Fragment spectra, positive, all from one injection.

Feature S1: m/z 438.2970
strong (>30%): 266.2843 [C18H36N+]
medium (5-30%): 175.1447 267.2879 284.2965 364.2607 [C18H39NO4P+] 420.2890 [C21H43NO5P+]
weak (<5%): 147.1159 [C11H15+] 155.0120 173.1306 438.2967 [C21H45NO6P+ precursor]
Tentatively the lipid LPE O-16:1 (C21H44NO6P, [M+H]+). A better scan would help confirm this. Confidence 0.61. It comes off at 6.6 min.

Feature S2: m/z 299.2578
strong (>30%): 81.0705 [C6H9+] 95.0863 [C7H11+] 109.1023 123.1163 [C9H15+] 133.1019 [C10H13+] 141.1281 [C9H17O+] 147.1151
medium (5-30%): 93.0718 105.0700 [C8H9+] 253.2522 [C17H33O+]
Tentatively 10-Oxooctadecanoic acid, CCCCCCCCC(=O)CCCCCCCCC(=O)O (C18H34O3, [M+H]+). Confidence 0.61. It comes off at 7.2 min.
Possible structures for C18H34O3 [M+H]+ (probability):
  10-Oxooctadecanoic acid, CCCCCCCCC(=O)CCCCCCCCC(=O)O: 61%
  none of these: 39%

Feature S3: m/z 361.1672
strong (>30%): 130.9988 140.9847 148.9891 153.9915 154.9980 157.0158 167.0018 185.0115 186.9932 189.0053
Likely metal adduct ion. A better scan would help confirm this. Confidence 0.81. It comes off at 7.9 min.

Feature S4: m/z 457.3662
strong (>30%): 189.1636 [C14H21+] 191.1796 [C14H23+] 203.1787 [C15H23+]
medium (5-30%): 95.0849 [C7H11+] 121.0996 135.1163 [C10H15+] 177.1622 192.1817 204.1835 249.1839 [C16H25O2+]
Tentatively Oleanolic acid, CC1(C)CCC2(C(=O)O)CCC3(C)C(=CCC4C5(C)CCC(O)C(C)(C)C5CCC43C)C2C1 or a related isomer (C30H48O3, [M+H]+). Confidence 0.68. It comes off at 7.6 min.
Possible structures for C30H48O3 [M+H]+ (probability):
  Oleanolic acid, CC1(C)CCC2(C(=O)O)CCC3(C)C(=CCC4C5(C)CCC(O)C(C)(C)C5CCC43C)C2C1: 21%
  Ursolic acid, CC1CCC2(C(=O)O)CCC3(C)C(=CCC4C5(C)CCC(O)C(C)(C)C5CCC43C)C2C1C: 12%
  Katonic acid, CC1(C(=O)O)CCC2(C)CCC3(C)C(=CCC4C5(C)CCC(O)C(C)(C)C5CCC43C)C2C1: 7%
  Ursolic acid (Malol), CC1CC(C(=O)O)C2CCC3(C)C(=CCC4C5(C)CCC(O)C(C)(C)C5CCC43C)C2C1C: 5%
  Oleanolic Acid (Caryophyllin), CC1(C)CC(C(=O)O)C2CCC3(C)C(=CCC4C5(C)CCC(O)C(C)(C)C5CCC43C)C2C1: 5%
  none of these: 50%

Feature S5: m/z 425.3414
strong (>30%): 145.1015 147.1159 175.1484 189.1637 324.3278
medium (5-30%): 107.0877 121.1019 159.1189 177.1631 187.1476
Tentative composition C29H45O2+. A better scan would help confirm this. It comes off at 7.1 min.

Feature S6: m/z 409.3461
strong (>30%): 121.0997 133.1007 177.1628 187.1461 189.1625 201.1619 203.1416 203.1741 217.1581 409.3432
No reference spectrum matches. No formula scored well. Fragments with one fitting formula: 133.1007 C10H13+. It comes off at 7.5 min.

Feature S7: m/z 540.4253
strong (>30%): 340.3211 [C21H42NO2+]
medium (5-30%): 102.0914 [C5H12NO+] 123.1158 [C9H15+] 283.2621 [C18H35O2+] 284.2662 341.3243 366.3386 540.4228 [C31H58NO6+ precursor]
weak (<5%): 300.2926 422.4015
Ion C31H58NO6+, likely [M+H]+ of C31H57NO6; structure open. Confidence 0.81. It comes off at 7.1 min.
Possible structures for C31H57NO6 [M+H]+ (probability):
  CCCCCCCCCCCCCCCC(=O)OCCN1C(C)(C)CC(OC(=O)CCC(=O)O)CC1(C)C (in silico): 23%
  none of these: 77%

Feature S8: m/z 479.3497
strong (>30%): 175.1488 [C13H19+] 479.3495 [C30H48NaO3+ precursor]
medium (5-30%): 147.1162 [C11H15+] 159.1160 [C12H15+] 201.1642 [C15H21+] 219.1769 227.1809 245.1901 [C17H25O+] 246.1897 421.3515
Tentative composition C30H48NaO3+. A better scan would help confirm this. Confidence 0.75. It comes off at 7.4 min.

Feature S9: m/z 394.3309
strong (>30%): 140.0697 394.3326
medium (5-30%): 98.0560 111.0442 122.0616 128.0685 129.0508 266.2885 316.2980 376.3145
Ion formula C24H44NO3+; adduct and structure open. It comes off at 8.5 min.

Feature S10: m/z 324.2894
strong (>30%): 264.2683 [C18H34N+]
medium (5-30%): 252.2685 [C17H34N+] 265.2712
weak (<5%): 82.0680 96.0770 116.9681 266.2682 282.2814
Ion formula C20H38NO2+; adduct and structure open. A better scan would help confirm this. Confidence 0.95. It comes off at 7.0 min.

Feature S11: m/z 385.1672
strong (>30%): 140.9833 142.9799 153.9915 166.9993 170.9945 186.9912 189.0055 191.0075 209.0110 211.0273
Likely metal adduct ion. Confidence 0.65. It comes off at 7.8 min.

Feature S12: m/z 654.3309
strong (>30%): 525.1810 [C25H35O8P2+] 581.2417 [C29H43O8P2+] 582.2469 637.3050 [C33H51O8P2+]
medium (5-30%): 337.0257 [C18H10O5P+] 393.0844 [C15H23O8P2+] 469.1200 526.1826 638.3042 639.3146
Tentative composition C33H54NO8P2+. This spectrum alone may not be enough to confirm it. Confidence 0.65. It comes off at 8.1 min.
Possible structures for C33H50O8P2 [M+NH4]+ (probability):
  CC(C)(C)c1ccc(OP2(=O)OCC3(CO2)COP(=O)(Oc2ccc(C(C)(C)C)cc2C(C)(C)C)OC3)c(C(C)(C)C)c1: 30%
  none of these: 70%

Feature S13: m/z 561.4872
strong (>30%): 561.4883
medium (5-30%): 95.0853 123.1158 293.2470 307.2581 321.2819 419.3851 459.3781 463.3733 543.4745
Tentative composition C36H65O4+. It comes off at 8.0 min.

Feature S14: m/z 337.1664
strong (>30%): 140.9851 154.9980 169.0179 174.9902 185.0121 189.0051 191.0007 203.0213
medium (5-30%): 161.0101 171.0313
Likely metal adduct ion. Confidence 0.71. It comes off at 7.9 min.

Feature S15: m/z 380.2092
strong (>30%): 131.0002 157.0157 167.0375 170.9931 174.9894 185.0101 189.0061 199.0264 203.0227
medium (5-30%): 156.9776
Likely metal adduct ion. Confidence 0.60. It comes off at 8.4 min.

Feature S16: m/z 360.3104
strong (>30%): 264.2680 [C18H34N+] 282.2786 [C18H36NO+]
medium (5-30%): 252.2672 [C17H34N+] 254.2835 [C17H36N+] 265.2680 270.2779 [C17H36NO+] 283.2813 300.2885 [C18H38NO2+] 324.2903 [C20H38NO2+] 342.2983
Tentatively the lipid Cer 20:0;O3 (C20H41NO4, [M+H]+). Confidence 0.69. It comes off at 6.6 min.

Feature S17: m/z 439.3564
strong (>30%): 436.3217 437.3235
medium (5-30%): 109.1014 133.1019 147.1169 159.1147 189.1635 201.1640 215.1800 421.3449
Ion formula C30H47O2+; adduct and structure open. Some main peaks are unassigned, so the spectrum may be mixed. It comes off at 6.5 min.

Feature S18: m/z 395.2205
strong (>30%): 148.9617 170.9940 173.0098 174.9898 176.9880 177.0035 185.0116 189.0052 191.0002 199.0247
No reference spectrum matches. No formula scored well. It comes off at 8.3 min.

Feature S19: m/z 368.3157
strong (>30%): 140.0708 [C7H10NO2+] 368.3154 [C22H42NO3+ precursor]
medium (5-30%): 110.0616 128.0704 [C6H10NO2+] 141.0749 240.2676 [C16H34N+] 290.2845 [C20H36N+] 306.3219 350.3052 [C22H40NO2+] 351.3094
Tentative composition C22H42NO3+. A better scan would help confirm this. Confidence 0.78. It comes off at 8.4 min.
Possible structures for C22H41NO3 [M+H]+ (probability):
  3-O-acetylspectaline, CC(=O)CCCCCCCCCCCCC1CCC(OC(C)=O)C(C)N1: 11%
  none of these: 89%

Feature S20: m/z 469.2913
strong (>30%): 155.0110 [C3H8O5P+]
medium (5-30%): 98.9849 [H4O4P+] 173.0193 229.0532 317.2398 318.2569 321.2061 [C19H29O4+] 354.1977 357.2273 467.3119
Tentatively the lipid LPG O-16:1 (C22H45O8P, [M+H]+). A better scan would help confirm this. Confidence 0.52. It comes off at 7.1 min.

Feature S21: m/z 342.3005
strong (>30%): 264.2680 [C18H34N+]
medium (5-30%): 109.1058 252.2697 265.2712
weak (<5%): 147.0996 149.1278 192.9182 215.0503 235.0874 283.2791
Tentative composition C20H40NO3+. This ion alone may not settle the call. Confidence 0.89. It comes off at 7.0 min.

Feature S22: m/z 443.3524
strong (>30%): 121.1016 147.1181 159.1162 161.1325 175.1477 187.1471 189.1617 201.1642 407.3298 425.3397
Tentative composition C29H47O3+. A better scan would help confirm this. It comes off at 7.5 min.

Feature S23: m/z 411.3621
strong (>30%): 109.1021 133.1009 [C10H13+] 135.1165 [C10H15+] 147.1171 [C11H15+] 149.1327 [C11H17+] 175.1480 [C13H19+] 177.1631 [C13H21+] 189.1630 [C14H21+] 191.1798 [C14H23+] 203.1802 [C15H23+]
Ion C29H47O+, likely [M+H]+ of C29H46O; structure open. Confidence 0.83. It comes off at 8.1 min.
Possible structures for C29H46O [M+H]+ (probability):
  CC1(C)CCC2CCC3(C)C(=CCC4C5(C)CCC(=O)C(C)(C)C5CCC43C)C2C1: 29%
  CC1CCC2(C)CCC3(C)C(=CCC4C5(C)CCC(=O)C(C)C5CCC43C)C2C1C: 3%
  none of these: 68%

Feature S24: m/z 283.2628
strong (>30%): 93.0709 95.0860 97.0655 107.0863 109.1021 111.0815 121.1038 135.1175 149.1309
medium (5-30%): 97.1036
Ion formula C18H35O2+; adduct and structure open. This ion alone may not settle the call. It comes off at 7.1 min.

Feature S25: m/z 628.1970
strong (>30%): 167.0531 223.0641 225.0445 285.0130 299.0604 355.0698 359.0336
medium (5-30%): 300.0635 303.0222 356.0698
Likely siloxane background ion. Confidence 0.95. It comes off at 8.8 min.

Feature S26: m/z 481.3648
strong (>30%): 481.3653 [C30H50NaO3+ precursor]
medium (5-30%): 135.1167 [C10H15+] 161.1329 [C12H17+] 163.1490 [C12H19+] 175.1473 [C13H19+] 201.1635 [C15H21+] 203.1815 215.1799 [C16H23+] 423.3633 [C30H47O+] 441.3723
Ion C30H50NaO3+, likely [M+Na]+ of C30H50O3; structure open. Confidence 0.84. It comes off at 7.3 min.

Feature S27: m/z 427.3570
strong (>30%): 109.1003 [C8H13+] 159.1155 175.1483 [C13H19+] 187.1469 189.1649 201.1643 [C15H21+] 205.1584 [C14H21O+] 215.1790 [C16H23+] 219.1733 [C15H23O+] 364.2848
Tentative composition C29H47O2+. A better scan would help confirm this. Confidence 0.76. It comes off at 6.7 min.

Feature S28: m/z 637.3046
strong (>30%): 337.0237 [C11H15O8P2+] 393.0851 [C15H23O8P2+] 525.1794 [C25H35O8P2+] 581.2427 [C29H43O8P2+]
medium (5-30%): 147.1170 [C11H15+] 469.1190 [C21H27O8P2+] 526.1829 582.2464 583.2452 637.3047 [C33H51O8P2+ precursor]
Tentative composition C33H51O8P2+. Confidence 0.58. It comes off at 8.1 min.
Possible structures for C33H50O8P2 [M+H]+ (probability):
  CC(C)(C)c1ccc(OP2(=O)OCC3(CO2)COP(=O)(Oc2ccc(C(C)(C)C)cc2C(C)(C)C)OC3)c(C(C)(C)C)c1: 47%
  none of these: 53%

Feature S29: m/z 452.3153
strong (>30%): 120.0809 [C8H10N+] 166.0866 [C9H12NO2+]
medium (5-30%): 95.0844 107.0471 119.0841 121.0828 133.1027 185.1347 191.1766 355.2181
Tentatively the lipid FA 20:4 amide of phenylalanine (C29H41NO3, [M+H]+). Confidence 0.59. It comes off at 7.9 min.

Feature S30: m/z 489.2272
strong (>30%): 105.0703 [C8H9+]
medium (5-30%): 103.0555 119.0510 121.0651 [C8H9O+] 249.1105
weak (<5%): 93.0708 [C7H9+] 106.0726 143.0856 [C11H11+] 341.1721 487.3625
Tentative composition C30H33O6+. This ion alone may not settle the call. Confidence 0.73. It comes off at 7.5 min.

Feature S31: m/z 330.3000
strong (>30%): 252.2680 [C17H34N+] 270.2779 [C17H36NO+]
medium (5-30%): 95.0859 [C7H11+] 97.0999 149.0615 240.2702 253.2710 271.2810 294.2786 [C19H36NO+] 312.2889 [C19H38NO2+]
Likely the lipid Cer 19:0;O2 (C19H39NO3, [M+H]+). Confidence 0.79. It comes off at 6.8 min.

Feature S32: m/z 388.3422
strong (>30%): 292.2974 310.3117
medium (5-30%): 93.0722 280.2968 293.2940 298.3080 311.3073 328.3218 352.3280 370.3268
Ion formula C22H46NO4+; adduct and structure open. It comes off at 7.3 min.

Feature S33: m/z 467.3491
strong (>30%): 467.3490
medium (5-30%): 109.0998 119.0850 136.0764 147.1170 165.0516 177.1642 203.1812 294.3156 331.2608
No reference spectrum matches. No formula scored well. Fragments with one fitting formula: 147.1170 C11H15+, 136.0764 C8H10NO+, 119.0850 C9H11+. Commonly read as 136.0764 (tyrosine immonium), though other structures fit. It comes off at 7.3 min.

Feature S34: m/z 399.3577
strong (>30%): 296.2944 [C19H38NO+]
medium (5-30%): 297.2975
[M+H]+ of C23H46N2O3; probably pendecamaine, CCCCCCCCCCCCCCCC(=O)NCCC[N+](C)(C)CC(=O)[O-] or a near isomer. Confidence 0.80. It comes off at 6.5 min.
Possible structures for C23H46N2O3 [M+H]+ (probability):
  pendecamaine, CCCCCCCCCCCCCCCC(=O)NCCC[N+](C)(C)CC(=O)[O-]: 80%
  none of these: 20%

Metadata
Organism or sample type: Mus musculus
Acquired on: impact
Material: caecum tissue
Health: healthy
Method: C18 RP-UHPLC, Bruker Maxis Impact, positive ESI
Extract: methanol-water (1:1)
Data set: SEED Grants - Intestinal FXR agonism protects against colon cancer via secondary metabolites communication
